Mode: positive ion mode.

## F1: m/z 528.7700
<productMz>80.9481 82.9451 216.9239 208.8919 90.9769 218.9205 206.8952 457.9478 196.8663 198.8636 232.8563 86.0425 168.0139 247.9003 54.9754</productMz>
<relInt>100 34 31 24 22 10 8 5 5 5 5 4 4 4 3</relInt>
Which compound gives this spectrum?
Reads as inorganic or metal-containing ion. Retention 6.3 min.

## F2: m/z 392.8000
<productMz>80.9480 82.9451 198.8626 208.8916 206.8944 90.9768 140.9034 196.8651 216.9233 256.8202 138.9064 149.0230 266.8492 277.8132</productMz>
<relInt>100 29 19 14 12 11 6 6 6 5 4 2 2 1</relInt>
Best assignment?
Reads as inorganic or metal-containing ion. Retention 6.4 min.

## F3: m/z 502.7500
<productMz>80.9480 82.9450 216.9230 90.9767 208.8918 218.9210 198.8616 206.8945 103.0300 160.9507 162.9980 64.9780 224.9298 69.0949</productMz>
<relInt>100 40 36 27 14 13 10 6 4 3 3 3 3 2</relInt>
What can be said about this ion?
Reads as inorganic or metal-containing ion. Retention 6.4 min.

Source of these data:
Source given for the study: environmental samples
Instrument: Q Exactive
Preparation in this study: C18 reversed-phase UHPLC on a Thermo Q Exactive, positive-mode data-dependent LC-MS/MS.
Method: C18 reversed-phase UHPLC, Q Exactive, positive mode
Dataset: EMP 500 Metabolomics
